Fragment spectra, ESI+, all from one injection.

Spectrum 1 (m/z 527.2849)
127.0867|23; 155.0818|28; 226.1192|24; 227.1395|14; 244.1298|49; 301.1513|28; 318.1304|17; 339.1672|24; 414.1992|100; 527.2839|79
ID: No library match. No formula scored well. By mass alone: 155.0818 C7H11N2O2+, 127.0867 C6H11N2O+. RT = 63 s

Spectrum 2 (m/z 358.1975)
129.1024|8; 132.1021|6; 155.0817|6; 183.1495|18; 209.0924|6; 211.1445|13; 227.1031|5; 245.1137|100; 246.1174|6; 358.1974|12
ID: Tentatively Ile-Pro-Glu, CCC(C)C(N)C(=O)N1CCCC1C(=O)NC(CCC(=O)O)C(=O)O or a related isomer (C16H27N3O6, [M+H]+). RT = 64 s.
Peaks:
  m/z 132.1021 C6H14NO2+
  m/z 155.0817 C7H11N2O2+
  m/z 183.1495 C10H19N2O+
  m/z 209.0924 C10H13N2O3+
  m/z 211.1445 C11H19N2O2+
  m/z 227.1031 C10H15N2O4+
  m/z 245.1137 C10H17N2O5+
  m/z 358.1974 C16H28N3O6+ precursor
Candidates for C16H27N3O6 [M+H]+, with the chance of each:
  Ile-Pro-Glu, CCC(C)C(N)C(=O)N1CCCC1C(=O)NC(CCC(=O)O)C(=O)O: 0.16
  Leu-Pro-Glu, CC(C)CC(N)C(=O)N1CCCC1C(=O)NC(CCC(=O)O)C(=O)O: 0.10
  none of these: 0.74

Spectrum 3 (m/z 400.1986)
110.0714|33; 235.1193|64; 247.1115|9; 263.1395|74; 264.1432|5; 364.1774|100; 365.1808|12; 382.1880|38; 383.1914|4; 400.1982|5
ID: Tentatively NC(Cc1cnc[nH]1)C(=O)N1CCCC1C(=O)NC(Cc1ccccc1)C(=O)O or a related isomer (C20H25N5O4, [M+H]+). Class: Polypeptides. RT = 67 s.
Peaks:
  m/z 110.0714 C5H8N3+
  m/z 235.1193 C11H15N4O2+
  m/z 263.1395 C14H19N2O3+
  m/z 364.1774 C20H22N5O2+ (2 H2O lost)
  m/z 382.1880 C20H24N5O3+ (H2O lost)
  m/z 400.1982 C20H26N5O4+ precursor
Candidates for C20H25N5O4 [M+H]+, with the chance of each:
  NC(Cc1cnc[nH]1)C(=O)N1CCCC1C(=O)NC(Cc1ccccc1)C(=O)O: 0.63
  none of these: 0.37

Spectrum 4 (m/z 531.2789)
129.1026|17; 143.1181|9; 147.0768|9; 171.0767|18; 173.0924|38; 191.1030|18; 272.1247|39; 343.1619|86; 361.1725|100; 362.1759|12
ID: Ion C22H39N6O9+, likely [M+H]+ of C22H38N6O9; structure open. RT = 69 s.
Peaks:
  m/z 143.1181 C7H15N2O+
  m/z 147.0768 C5H11N2O3+
  m/z 171.0767 C7H11N2O3+
  m/z 173.0924 C7H13N2O3+
  m/z 191.1030 C7H15N2O4+
  m/z 272.1247 C11H18N3O5+
  m/z 343.1619 C14H23N4O6+
  m/z 361.1725 C14H25N4O7+

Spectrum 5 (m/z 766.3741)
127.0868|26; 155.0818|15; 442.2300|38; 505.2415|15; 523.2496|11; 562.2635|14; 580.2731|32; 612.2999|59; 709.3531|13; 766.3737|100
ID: Tentative composition C33H52N9O12+. RT = 71 s.
Peaks:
  m/z 127.0868 C6H11N2O+
  m/z 155.0818 C7H11N2O2+
  m/z 580.2731 C25H38N7O9+
  m/z 709.3531 C31H49N8O11+ (C2H3NO lost)
  m/z 766.3737 C33H52N9O12+ precursor

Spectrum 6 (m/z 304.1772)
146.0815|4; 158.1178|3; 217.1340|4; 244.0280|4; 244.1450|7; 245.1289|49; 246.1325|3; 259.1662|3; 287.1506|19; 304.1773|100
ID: Tentatively N=C(N)NCCCC1NC(=O)C(Cc2ccccc2)NC1=O or a related isomer (C15H21N5O2, [M+H]+). Class: Carboxylic acids and derivatives. RT = 72 s.
Peaks:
  m/z 158.1178 C8H16NO2+
  m/z 217.1340 C13H17N2O+ (C2H5N3O lost)
  m/z 244.1450 C14H18N3O+ (CH4N2O lost)
  m/z 245.1289 C14H17N2O2+ (CH5N3 lost)
  m/z 287.1506 C15H19N4O2+ (NH3 lost)
  m/z 304.1773 C15H22N5O2+ precursor
Candidates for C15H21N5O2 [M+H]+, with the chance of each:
  N=C(N)NCCCC1NC(=O)C(Cc2ccccc2)NC1=O: 0.65
  none of these: 0.35

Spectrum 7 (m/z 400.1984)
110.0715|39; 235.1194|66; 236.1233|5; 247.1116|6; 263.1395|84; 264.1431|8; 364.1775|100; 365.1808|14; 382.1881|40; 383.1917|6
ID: Tentatively NC(Cc1cnc[nH]1)C(=O)N1CCCC1C(=O)NC(Cc1ccccc1)C(=O)O or a related isomer (C20H25N5O4, [M+H]+). Class: Polypeptides. RT = 73 s.
Peaks:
  m/z 110.0715 C5H8N3+
  m/z 235.1194 C11H15N4O2+
  m/z 263.1395 C14H19N2O3+
  m/z 364.1775 C20H22N5O2+ (2 H2O lost)
  m/z 382.1881 C20H24N5O3+ (H2O lost)
Candidates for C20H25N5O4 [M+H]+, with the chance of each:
  NC(Cc1cnc[nH]1)C(=O)N1CCCC1C(=O)NC(Cc1ccccc1)C(=O)O: 0.63
  none of these: 0.37

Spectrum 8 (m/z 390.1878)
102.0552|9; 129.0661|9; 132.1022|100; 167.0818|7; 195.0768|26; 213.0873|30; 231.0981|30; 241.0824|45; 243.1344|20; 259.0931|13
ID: Tentatively Glu-Ile-Glu, CCC(C)C(NC(=O)C(N)CCC(=O)O)C(=O)NC(CCC(=O)O)C(=O)O or a related isomer (C16H27N3O8, [M+H]+). RT = 75 s.
Peaks:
  m/z 102.0552 C4H8NO2+
  m/z 129.0661 C5H9N2O2+
  m/z 132.1022 C6H14NO2+
  m/z 167.0818 C8H11N2O2+
  m/z 195.0768 C9H11N2O3+
  m/z 213.0873 C9H13N2O4+
  m/z 231.0981 C9H15N2O5+
  m/z 241.0824 C10H13N2O5+
  m/z 243.1344 C11H19N2O4+
  m/z 259.0931 C10H15N2O6+

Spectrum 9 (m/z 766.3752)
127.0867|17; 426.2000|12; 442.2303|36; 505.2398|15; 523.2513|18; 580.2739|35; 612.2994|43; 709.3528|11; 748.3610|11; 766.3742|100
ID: Tentative composition C33H52N9O12+. RT = 76 s.
Peaks:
  m/z 127.0867 C6H11N2O+
  m/z 612.2994 C26H42N7O10+
  m/z 709.3528 C31H49N8O11+ (C2H3NO lost)
  m/z 748.3610 C33H50N9O11+ (H2O lost)
  m/z 766.3742 C33H52N9O12+ precursor

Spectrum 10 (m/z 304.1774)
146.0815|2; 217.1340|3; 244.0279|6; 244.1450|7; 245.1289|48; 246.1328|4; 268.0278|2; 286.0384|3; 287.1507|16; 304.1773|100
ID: Tentatively N=C(N)NCCCC1NC(=O)C(Cc2ccccc2)NC1=O or a related isomer (C15H21N5O2, [M+H]+). Class: Carboxylic acids and derivatives. RT = 77 s.
Peaks:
  m/z 217.1340 C13H17N2O+ (C2H5N3O lost)
  m/z 244.1450 C14H18N3O+ (CH4N2O lost)
  m/z 245.1289 C14H17N2O2+ (CH5N3 lost)
  m/z 287.1507 C15H19N4O2+ (NH3 lost)
  m/z 304.1773 C15H22N5O2+ precursor
Candidates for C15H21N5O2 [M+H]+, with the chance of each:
  N=C(N)NCCCC1NC(=O)C(Cc2ccccc2)NC1=O: 0.64
  none of these: 0.36

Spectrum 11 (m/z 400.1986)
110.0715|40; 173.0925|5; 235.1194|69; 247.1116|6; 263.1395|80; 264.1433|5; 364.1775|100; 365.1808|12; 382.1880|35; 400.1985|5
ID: Tentatively NC(Cc1cnc[nH]1)C(=O)N1CCCC1C(=O)NC(Cc1ccccc1)C(=O)O or a related isomer (C20H25N5O4, [M+H]+). Class: Polypeptides. RT = 78 s.
Peaks:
  m/z 110.0715 C5H8N3+
  m/z 173.0925 C7H13N2O3+
  m/z 235.1194 C11H15N4O2+
  m/z 263.1395 C14H19N2O3+
  m/z 364.1775 C20H22N5O2+ (2 H2O lost)
  m/z 382.1880 C20H24N5O3+ (H2O lost)
  m/z 400.1985 C20H26N5O4+ precursor
Candidates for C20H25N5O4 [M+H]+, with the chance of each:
  NC(Cc1cnc[nH]1)C(=O)N1CCCC1C(=O)NC(Cc1ccccc1)C(=O)O: 0.63
  none of these: 0.37

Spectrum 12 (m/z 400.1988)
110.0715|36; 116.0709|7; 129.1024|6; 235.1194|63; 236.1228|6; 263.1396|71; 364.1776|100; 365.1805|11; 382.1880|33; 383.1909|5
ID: Tentatively NC(Cc1cnc[nH]1)C(=O)N1CCCC1C(=O)NC(Cc1ccccc1)C(=O)O or a related isomer (C20H25N5O4, [M+H]+). Class: Polypeptides. RT = 84 s.
Peaks:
  m/z 110.0715 C5H8N3+
  m/z 116.0709 C5H10NO2+
  m/z 235.1194 C11H15N4O2+
  m/z 263.1396 C14H19N2O3+
  m/z 364.1776 C20H22N5O2+ (2 H2O lost)
  m/z 382.1880 C20H24N5O3+ (H2O lost)
Candidates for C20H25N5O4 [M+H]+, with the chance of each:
  NC(Cc1cnc[nH]1)C(=O)N1CCCC1C(=O)NC(Cc1ccccc1)C(=O)O: 0.62
  none of these: 0.38

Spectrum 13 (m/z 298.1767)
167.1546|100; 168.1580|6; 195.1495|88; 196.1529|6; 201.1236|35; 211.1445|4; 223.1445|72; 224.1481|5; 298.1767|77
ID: Tentative composition C14H24N3O4+. RT = 85 s.
Peaks:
  m/z 167.1546 C10H19N2+
  m/z 195.1495 C11H19N2O+
  m/z 201.1236 C9H17N2O3+ (C5H7NO lost)
  m/z 211.1445 C11H19N2O2+ (C3H5NO2 lost)
  m/z 223.1445 C12H19N2O2+ (C2H5NO2 lost)
  m/z 298.1767 C14H24N3O4+ precursor

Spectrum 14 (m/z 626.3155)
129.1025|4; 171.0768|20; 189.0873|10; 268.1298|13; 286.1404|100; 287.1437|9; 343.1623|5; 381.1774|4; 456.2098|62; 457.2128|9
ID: Tentative composition C27H44N7O10+. RT = 89 s.
Peaks:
  m/z 171.0768 C7H11N2O3+
  m/z 189.0873 C7H13N2O4+
  m/z 343.1623 C14H23N4O6+
  m/z 456.2098 C19H30N5O8+

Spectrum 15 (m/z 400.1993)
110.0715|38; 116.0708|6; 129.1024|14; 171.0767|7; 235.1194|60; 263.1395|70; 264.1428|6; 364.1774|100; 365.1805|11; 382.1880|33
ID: Tentatively NC(Cc1cnc[nH]1)C(=O)N1CCCC1C(=O)NC(Cc1ccccc1)C(=O)O or a related isomer (C20H25N5O4, [M+H]+). Class: Polypeptides. RT = 92 s.
Peaks:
  m/z 110.0715 C5H8N3+
  m/z 116.0708 C5H10NO2+
  m/z 171.0767 C7H11N2O3+
  m/z 235.1194 C11H15N4O2+
  m/z 263.1395 C14H19N2O3+
  m/z 364.1774 C20H22N5O2+ (2 H2O lost)
  m/z 382.1880 C20H24N5O3+ (H2O lost)
Candidates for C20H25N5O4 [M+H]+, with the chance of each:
  NC(Cc1cnc[nH]1)C(=O)N1CCCC1C(=O)NC(Cc1ccccc1)C(=O)O: 0.62
  none of these: 0.38

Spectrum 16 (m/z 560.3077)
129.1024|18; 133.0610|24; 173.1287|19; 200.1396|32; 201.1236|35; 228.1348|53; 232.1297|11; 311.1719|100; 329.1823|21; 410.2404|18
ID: Tentative composition C28H42N5O7+. The call may need more than this one scan. RT = 96 s.
Peaks:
  m/z 133.0610 C4H9N2O3+
  m/z 173.1287 C8H17N2O2+
  m/z 200.1396 C9H18N3O2+
  m/z 201.1236 C9H17N2O3+
  m/z 228.1348 C10H18N3O3+
  m/z 232.1297 C9H18N3O4+
  m/z 311.1719 C14H23N4O4+
  m/z 329.1823 C14H25N4O5+
  m/z 410.2404 C19H32N5O5+

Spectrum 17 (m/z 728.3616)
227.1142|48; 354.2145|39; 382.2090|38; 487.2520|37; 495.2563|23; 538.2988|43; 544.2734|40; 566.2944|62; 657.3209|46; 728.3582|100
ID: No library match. No formula scored well. RT = 97 s

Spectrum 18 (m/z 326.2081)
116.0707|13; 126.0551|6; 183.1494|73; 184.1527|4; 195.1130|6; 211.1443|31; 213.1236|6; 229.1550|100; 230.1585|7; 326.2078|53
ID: Tentatively Pro-Pro-Ile, CCC(C)C(NC(=O)C1CCCN1C(=O)C1CCCN1)C(=O)O or a related isomer (C16H27N3O4, [M+H]+). Class: Polypeptides. RT = 99 s.
Peaks:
  m/z 116.0707 C5H10NO2+
  m/z 126.0551 C6H8NO2+
  m/z 183.1494 C10H19N2O+
  m/z 195.1130 C10H15N2O2+
  m/z 211.1443 C11H19N2O2+
  m/z 213.1236 C10H17N2O3+
  m/z 229.1550 C11H21N2O3+ (C5H7NO lost)
  m/z 326.2078 C16H28N3O4+ precursor
Candidates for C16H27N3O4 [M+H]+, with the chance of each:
  Pro-Ile-Pro, CCC(C)C(NC(=O)C1CCCN1)C(=O)N1CCCC1C(=O)O: 0.20
  Pro-Pro-Ile, CCC(C)C(NC(=O)C1CCCN1C(=O)C1CCCN1)C(=O)O: 0.11
  Pro-Leu-Pro, CC(C)CC(NC(=O)C1CCCN1)C(=O)N1CCCC1C(=O)O: 0.08
  Pro-Pro-Leu, CC(C)CC(NC(=O)C1CCCN1C(=O)C1CCCN1)C(=O)O: 0.05
  none of these: 0.56

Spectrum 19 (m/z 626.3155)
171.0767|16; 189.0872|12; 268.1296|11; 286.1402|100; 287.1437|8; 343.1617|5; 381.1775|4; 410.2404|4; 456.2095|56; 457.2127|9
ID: Tentative composition C27H44N7O10+. RT = 100 s.
Peaks:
  m/z 171.0767 C7H11N2O3+
  m/z 189.0872 C7H13N2O4+
  m/z 268.1296 C12H18N3O4+
  m/z 286.1402 C12H20N3O5+
  m/z 343.1617 C14H23N4O6+
  m/z 456.2095 C19H30N5O8+

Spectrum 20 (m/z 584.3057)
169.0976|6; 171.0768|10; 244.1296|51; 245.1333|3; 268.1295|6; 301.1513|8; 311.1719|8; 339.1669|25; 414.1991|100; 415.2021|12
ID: Tentative composition C25H42N7O9+. RT = 102 s.
Peaks:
  m/z 169.0976 C8H13N2O2+
  m/z 171.0768 C7H11N2O3+
  m/z 244.1296 C10H18N3O4+
  m/z 268.1295 C12H18N3O4+
  m/z 301.1513 C12H21N4O5+
  m/z 311.1719 C14H23N4O4+
  m/z 339.1669 C15H23N4O5+
  m/z 414.1991 C17H28N5O7+

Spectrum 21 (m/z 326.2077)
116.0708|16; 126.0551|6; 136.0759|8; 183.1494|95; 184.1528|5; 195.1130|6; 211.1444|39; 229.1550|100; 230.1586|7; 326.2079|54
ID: Tentatively Pro-Pro-Ile, CCC(C)C(NC(=O)C1CCCN1C(=O)C1CCCN1)C(=O)O or a related isomer (C16H27N3O4, [M+H]+). Class: Polypeptides. RT = 104 s.
Peaks:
  m/z 116.0708 C5H10NO2+
  m/z 126.0551 C6H8NO2+
  m/z 136.0759 C8H10NO+
  m/z 183.1494 C10H19N2O+
  m/z 195.1130 C10H15N2O2+
  m/z 211.1444 C11H19N2O2+
  m/z 229.1550 C11H21N2O3+ (C5H7NO lost)
  m/z 326.2079 C16H28N3O4+ precursor
Candidates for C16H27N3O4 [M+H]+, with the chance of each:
  Pro-Ile-Pro, CCC(C)C(NC(=O)C1CCCN1)C(=O)N1CCCC1C(=O)O: 0.20
  Pro-Pro-Ile, CCC(C)C(NC(=O)C1CCCN1C(=O)C1CCCN1)C(=O)O: 0.11
  Pro-Leu-Pro, CC(C)CC(NC(=O)C1CCCN1)C(=O)N1CCCC1C(=O)O: 0.08
  Pro-Pro-Leu, CC(C)CC(NC(=O)C1CCCN1C(=O)C1CCCN1)C(=O)O: 0.05
  none of these: 0.56

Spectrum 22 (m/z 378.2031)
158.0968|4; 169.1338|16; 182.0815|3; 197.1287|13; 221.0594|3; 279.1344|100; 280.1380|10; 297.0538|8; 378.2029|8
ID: Tentatively Val-Pro-Tyr, CC(C)C(N)C(=O)N1CCCC1C(=O)NC(Cc1ccc(O)cc1)C(=O)O or a related isomer (C19H27N3O5, [M+H]+). Class: Carboxylic acids and derivatives. RT = 105 s.
Peaks:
  m/z 158.0968 C11H12N+
  m/z 169.1338 C9H17N2O+
  m/z 197.1287 C10H17N2O2+
  m/z 279.1344 C14H19N2O4+ (C5H9NO lost)
  m/z 378.2029 C19H28N3O5+ precursor
Candidates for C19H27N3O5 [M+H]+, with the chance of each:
  Val-Pro-Tyr, CC(C)C(N)C(=O)N1CCCC1C(=O)NC(Cc1ccc(O)cc1)C(=O)O: 0.65
  none of these: 0.35

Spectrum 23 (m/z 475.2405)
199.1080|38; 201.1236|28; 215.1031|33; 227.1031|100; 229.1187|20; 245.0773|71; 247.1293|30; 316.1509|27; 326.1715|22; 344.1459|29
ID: Ion C20H35N4O9+, likely [M+H]+ of C20H34N4O9; structure open. A better scan would help confirm this. RT = 105 s.
Peaks:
  m/z 199.1080 C9H15N2O3+
  m/z 201.1236 C9H17N2O3+
  m/z 215.1031 C9H15N2O4+
  m/z 227.1031 C10H15N2O4+
  m/z 229.1187 C10H17N2O4+
  m/z 245.0773 C9H13N2O6+
  m/z 247.1293 C10H19N2O5+
  m/z 316.1509 C13H22N3O6+
  m/z 326.1715 C15H24N3O5+
  m/z 344.1459 C14H22N3O7+

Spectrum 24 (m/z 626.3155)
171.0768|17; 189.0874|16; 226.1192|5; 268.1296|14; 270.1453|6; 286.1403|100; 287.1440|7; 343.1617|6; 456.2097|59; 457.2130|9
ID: Tentative composition C27H44N7O10+. RT = 106 s.
Peaks:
  m/z 171.0768 C7H11N2O3+
  m/z 189.0874 C7H13N2O4+
  m/z 226.1192 C10H16N3O3+
  m/z 268.1296 C12H18N3O4+
  m/z 343.1617 C14H23N4O6+
  m/z 456.2097 C19H30N5O8+

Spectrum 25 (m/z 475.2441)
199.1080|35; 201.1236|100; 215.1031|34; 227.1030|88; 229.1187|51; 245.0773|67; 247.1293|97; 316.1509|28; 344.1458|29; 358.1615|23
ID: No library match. No formula scored well. RT = 107 s

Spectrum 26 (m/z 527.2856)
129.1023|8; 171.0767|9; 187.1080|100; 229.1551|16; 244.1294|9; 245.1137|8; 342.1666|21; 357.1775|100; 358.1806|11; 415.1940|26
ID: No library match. No formula scored well. By mass alone: 171.0767 C7H11N2O3+. RT = 108 s

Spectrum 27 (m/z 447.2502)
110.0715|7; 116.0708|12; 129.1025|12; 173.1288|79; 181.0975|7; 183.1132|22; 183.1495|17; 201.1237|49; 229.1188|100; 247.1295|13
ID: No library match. Candidate ion formulas, none certain: C24H35N2O6+, score 0.12. By mass alone: 173.1288 C8H17N2O2+, 116.0708 C5H10NO2+, 110.0715 C5H8N3+. RT = 108 s

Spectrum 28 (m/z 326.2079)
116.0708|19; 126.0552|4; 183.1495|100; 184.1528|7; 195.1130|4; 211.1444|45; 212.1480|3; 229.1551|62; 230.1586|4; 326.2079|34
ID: Tentatively Pro-Pro-Ile, CCC(C)C(NC(=O)C1CCCN1C(=O)C1CCCN1)C(=O)O or a related isomer (C16H27N3O4, [M+H]+). Class: Polypeptides. RT = 109 s.
Peaks:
  m/z 116.0708 C5H10NO2+
  m/z 183.1495 C10H19N2O+
  m/z 211.1444 C11H19N2O2+
  m/z 229.1551 C11H21N2O3+ (C5H7NO lost)
  m/z 326.2079 C16H28N3O4+ precursor
Candidates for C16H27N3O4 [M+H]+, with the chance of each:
  Pro-Ile-Pro, CCC(C)C(NC(=O)C1CCCN1)C(=O)N1CCCC1C(=O)O: 0.20
  Pro-Pro-Ile, CCC(C)C(NC(=O)C1CCCN1C(=O)C1CCCN1)C(=O)O: 0.11
  Pro-Leu-Pro, CC(C)CC(NC(=O)C1CCCN1)C(=O)N1CCCC1C(=O)O: 0.08
  Pro-Pro-Leu, CC(C)CC(NC(=O)C1CCCN1C(=O)C1CCCN1)C(=O)O: 0.05
  none of these: 0.56

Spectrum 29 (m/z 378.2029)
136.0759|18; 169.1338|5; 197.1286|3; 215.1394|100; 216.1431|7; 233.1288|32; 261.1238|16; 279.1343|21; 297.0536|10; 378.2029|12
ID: [M+H]+ of C19H27N3O5; probably Tyr-Pro-Val, CC(C)C(NC(=O)C1CCCN1C(=O)C(N)Cc1ccc(O)cc1)C(=O)O or a near isomer. Class: Carboxylic acids and derivatives. RT = 111 s.
Peaks:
  m/z 136.0759 C8H10NO+
  m/z 169.1338 C9H17N2O+
  m/z 215.1394 C10H19N2O3+
  m/z 233.1288 C13H17N2O2+
  m/z 261.1238 C14H17N2O3+
  m/z 279.1343 C14H19N2O4+ (C5H9NO lost)
  m/z 378.2029 C19H28N3O5+ precursor
Candidates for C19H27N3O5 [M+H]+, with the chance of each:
  Tyr-Pro-Val, CC(C)C(NC(=O)C1CCCN1C(=O)C(N)Cc1ccc(O)cc1)C(=O)O: 0.73
  none of these: 0.27

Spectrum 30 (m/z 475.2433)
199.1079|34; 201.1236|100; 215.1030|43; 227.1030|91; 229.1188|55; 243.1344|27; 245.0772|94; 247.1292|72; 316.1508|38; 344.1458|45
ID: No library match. No formula scored well. RT = 112 s

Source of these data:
Source: Pseudomonas sp. OV508
Mass spectrometer: Q Exactive
Preparation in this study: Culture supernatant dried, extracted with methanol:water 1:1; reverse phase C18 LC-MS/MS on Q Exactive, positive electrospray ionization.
Extract: methanol-water (1:1)
Medium: R2A
Strain: Pseudomonas sp. OV508
Method: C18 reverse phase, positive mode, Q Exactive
Material: culture supernatant
Project: Populus trees 153 microbial isolates
Accession: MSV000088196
